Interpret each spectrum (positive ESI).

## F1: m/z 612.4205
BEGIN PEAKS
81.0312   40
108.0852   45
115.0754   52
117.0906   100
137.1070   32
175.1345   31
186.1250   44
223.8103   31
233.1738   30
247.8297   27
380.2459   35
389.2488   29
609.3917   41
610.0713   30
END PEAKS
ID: Low-mass fragments fit 137.1070 C8H13N2+, 115.0754 C6H11O2+. Observed at 8.7 min.

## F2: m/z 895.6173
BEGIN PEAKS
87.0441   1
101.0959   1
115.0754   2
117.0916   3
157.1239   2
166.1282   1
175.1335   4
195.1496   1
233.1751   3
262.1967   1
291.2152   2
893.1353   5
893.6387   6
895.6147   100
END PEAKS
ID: Low-mass fragments fit 117.0916 C6H13O2+, 115.0754 C6H11O2+, 101.0959 C6H13O+, 87.0441 C4H7O2+. Observed at 8.7 min.

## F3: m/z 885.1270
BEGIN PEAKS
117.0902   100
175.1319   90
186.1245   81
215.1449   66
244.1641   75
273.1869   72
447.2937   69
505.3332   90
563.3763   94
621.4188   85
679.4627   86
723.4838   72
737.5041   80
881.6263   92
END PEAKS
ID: Unknown. Observed at 8.7 min.

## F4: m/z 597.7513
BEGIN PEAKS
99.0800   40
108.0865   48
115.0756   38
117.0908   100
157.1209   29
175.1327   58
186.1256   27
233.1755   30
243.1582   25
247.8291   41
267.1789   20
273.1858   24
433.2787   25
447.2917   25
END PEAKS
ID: Low-mass fragments fit 117.0908 C6H13O2+, 115.0756 C6H11O2+. Observed at 8.7 min.

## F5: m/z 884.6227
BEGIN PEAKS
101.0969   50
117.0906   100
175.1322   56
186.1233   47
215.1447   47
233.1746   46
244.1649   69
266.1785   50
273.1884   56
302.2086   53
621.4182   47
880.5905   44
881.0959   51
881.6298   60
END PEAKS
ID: Not annotated. Observed at 8.7 min.

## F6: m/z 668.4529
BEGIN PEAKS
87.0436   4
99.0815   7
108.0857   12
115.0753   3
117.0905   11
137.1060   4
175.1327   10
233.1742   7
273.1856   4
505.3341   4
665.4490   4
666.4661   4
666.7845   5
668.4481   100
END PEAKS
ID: Low-mass fragments fit 115.0753 C6H11O2+, 87.0436 C4H7O2+. Observed at 8.7 min.

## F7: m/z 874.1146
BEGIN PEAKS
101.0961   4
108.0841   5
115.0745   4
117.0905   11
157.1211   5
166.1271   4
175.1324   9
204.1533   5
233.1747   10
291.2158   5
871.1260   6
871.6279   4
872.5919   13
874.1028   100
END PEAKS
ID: Low-mass fragments fit 101.0961 C6H13O+. Observed at 8.7 min.

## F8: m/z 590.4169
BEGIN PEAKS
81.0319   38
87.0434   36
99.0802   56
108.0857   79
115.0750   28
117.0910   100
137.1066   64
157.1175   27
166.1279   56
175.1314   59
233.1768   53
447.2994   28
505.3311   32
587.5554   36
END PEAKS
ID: Low-mass fragments fit 137.1066 C8H13N2+, 117.0910 C6H13O2+, 99.0802 C6H11O+, 87.0434 C4H7O2+. Observed at 8.7 min.

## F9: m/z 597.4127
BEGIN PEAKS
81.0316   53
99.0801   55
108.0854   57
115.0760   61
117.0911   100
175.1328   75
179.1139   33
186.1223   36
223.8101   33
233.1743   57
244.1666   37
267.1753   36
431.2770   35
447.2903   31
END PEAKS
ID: Low-mass fragments fit 117.0911 C6H13O2+. Observed at 8.8 min.

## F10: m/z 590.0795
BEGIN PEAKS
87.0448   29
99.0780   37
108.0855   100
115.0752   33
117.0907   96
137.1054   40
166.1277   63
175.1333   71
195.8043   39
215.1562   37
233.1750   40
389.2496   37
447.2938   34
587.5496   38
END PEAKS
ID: Low-mass fragments fit 117.0907 C6H13O2+, 115.0752 C6H11O2+. Observed at 8.8 min.

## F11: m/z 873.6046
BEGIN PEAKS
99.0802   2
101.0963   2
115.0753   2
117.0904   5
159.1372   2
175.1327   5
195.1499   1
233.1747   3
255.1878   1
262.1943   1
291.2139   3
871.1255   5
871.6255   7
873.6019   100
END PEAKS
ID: Low-mass fragments fit 115.0753 C6H11O2+, 101.0963 C6H13O+, 99.0802 C6H11O+. Observed at 8.8 min.

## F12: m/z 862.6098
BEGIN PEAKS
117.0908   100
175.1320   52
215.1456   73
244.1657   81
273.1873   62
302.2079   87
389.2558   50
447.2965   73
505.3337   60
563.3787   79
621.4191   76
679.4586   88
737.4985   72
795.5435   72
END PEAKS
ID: Low-mass fragments fit 117.0908 C6H13O2+. Observed at 8.8 min.

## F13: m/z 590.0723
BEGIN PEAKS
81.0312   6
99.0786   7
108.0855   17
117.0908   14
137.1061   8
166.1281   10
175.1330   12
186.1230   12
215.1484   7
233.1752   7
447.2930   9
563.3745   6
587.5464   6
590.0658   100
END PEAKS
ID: Low-mass fragments fit 117.0908 C6H13O2+. Observed at 8.8 min.

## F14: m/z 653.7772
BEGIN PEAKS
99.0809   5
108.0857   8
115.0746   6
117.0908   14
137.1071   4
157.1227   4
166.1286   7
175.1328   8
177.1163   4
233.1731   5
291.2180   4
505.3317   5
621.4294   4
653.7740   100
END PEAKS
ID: Low-mass fragments fit 157.1227 C9H17O2+, 137.1071 C8H13N2+, 117.0908 C6H13O2+, 99.0809 C6H11O+. Observed at 8.8 min.

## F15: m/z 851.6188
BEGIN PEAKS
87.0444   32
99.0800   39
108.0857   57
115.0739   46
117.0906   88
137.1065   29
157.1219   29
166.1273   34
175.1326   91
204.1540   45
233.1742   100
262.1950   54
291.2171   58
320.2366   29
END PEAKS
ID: Low-mass fragments fit 157.1219 C9H17O2+, 137.1065 C8H13N2+, 87.0444 C4H7O2+. Observed at 8.8 min.

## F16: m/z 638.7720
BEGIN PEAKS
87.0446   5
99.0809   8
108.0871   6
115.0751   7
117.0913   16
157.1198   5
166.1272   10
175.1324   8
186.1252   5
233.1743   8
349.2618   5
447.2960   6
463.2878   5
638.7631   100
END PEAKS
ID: Low-mass fragments fit 117.0913 C6H13O2+, 115.0751 C6H11O2+, 99.0809 C6H11O+, 87.0446 C4H7O2+. Observed at 8.8 min.

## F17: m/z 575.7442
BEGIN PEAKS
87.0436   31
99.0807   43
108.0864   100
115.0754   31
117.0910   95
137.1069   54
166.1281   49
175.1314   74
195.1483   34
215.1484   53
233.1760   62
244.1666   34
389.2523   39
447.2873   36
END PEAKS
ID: Low-mass fragments fit 137.1069 C8H13N2+, 117.0910 C6H13O2+, 115.0754 C6H11O2+, 99.0807 C6H11O+, 87.0436 C4H7O2+. Observed at 8.8 min.

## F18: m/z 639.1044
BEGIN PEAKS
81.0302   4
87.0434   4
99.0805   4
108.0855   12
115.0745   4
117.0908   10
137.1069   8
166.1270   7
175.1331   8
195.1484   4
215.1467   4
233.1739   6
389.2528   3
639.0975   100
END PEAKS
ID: Low-mass fragments fit 137.1069 C8H13N2+, 117.0908 C6H13O2+, 99.0805 C6H11O+, 87.0434 C4H7O2+. Observed at 8.8 min.

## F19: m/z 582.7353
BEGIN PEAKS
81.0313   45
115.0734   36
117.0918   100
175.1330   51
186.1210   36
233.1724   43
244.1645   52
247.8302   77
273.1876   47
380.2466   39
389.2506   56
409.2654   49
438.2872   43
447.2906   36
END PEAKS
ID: Unassigned. Observed at 8.8 min.

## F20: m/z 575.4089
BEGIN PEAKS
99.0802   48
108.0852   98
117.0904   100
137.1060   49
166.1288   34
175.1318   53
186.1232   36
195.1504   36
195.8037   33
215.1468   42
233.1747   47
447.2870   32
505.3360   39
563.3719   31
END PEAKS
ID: Low-mass fragments fit 99.0802 C6H11O+. Observed at 8.8 min.

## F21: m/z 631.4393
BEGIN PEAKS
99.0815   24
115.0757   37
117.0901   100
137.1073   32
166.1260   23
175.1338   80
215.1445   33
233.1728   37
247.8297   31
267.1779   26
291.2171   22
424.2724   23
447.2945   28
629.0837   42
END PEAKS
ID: Low-mass fragments fit 137.1073 C8H13N2+, 115.0757 C6H11O2+. Observed at 8.8 min.

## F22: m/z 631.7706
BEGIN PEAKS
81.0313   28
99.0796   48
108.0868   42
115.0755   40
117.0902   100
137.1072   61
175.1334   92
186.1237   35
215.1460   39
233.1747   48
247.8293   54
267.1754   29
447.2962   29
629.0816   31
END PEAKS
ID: Low-mass fragments fit 137.1072 C8H13N2+, 115.0755 C6H11O2+. Observed at 8.9 min.

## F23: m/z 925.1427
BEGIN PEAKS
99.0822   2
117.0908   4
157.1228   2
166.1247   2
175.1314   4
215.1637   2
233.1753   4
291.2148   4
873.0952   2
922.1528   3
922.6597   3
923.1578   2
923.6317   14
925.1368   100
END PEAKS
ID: Low-mass fragments fit 157.1228 C9H17O2+, 117.0908 C6H13O2+. Observed at 8.9 min.

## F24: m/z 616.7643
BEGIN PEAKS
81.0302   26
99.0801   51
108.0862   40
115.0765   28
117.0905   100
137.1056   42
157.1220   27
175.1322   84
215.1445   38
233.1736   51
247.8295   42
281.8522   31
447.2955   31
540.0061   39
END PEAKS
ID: Likely inorganic or metal-containing ion. A better scan would help confirm this. Observed at 8.9 min.

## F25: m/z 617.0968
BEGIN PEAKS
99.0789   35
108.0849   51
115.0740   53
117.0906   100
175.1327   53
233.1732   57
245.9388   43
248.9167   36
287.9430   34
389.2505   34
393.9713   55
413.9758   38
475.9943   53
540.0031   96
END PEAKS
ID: No annotation. Observed at 8.9 min.

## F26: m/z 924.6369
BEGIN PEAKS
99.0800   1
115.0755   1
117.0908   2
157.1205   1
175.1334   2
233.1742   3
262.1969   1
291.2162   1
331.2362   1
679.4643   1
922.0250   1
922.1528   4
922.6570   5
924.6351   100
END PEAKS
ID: Low-mass fragments fit 117.0908 C6H13O2+, 115.0755 C6H11O2+. Observed at 8.9 min.

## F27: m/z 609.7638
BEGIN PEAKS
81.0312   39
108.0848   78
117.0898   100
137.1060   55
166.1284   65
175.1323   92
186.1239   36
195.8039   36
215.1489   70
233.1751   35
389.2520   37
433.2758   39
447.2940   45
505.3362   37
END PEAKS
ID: Unknown. Observed at 8.9 min.

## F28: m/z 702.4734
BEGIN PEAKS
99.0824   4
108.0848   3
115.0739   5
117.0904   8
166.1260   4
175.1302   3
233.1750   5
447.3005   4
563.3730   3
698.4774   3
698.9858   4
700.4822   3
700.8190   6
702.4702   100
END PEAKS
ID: Unknown. Observed at 8.9 min.

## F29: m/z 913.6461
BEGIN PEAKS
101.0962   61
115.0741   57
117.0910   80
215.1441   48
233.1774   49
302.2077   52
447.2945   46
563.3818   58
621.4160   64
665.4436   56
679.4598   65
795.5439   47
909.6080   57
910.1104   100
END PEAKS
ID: Low-mass fragments fit 117.0910 C6H13O2+, 101.0962 C6H13O+. Observed at 8.9 min.
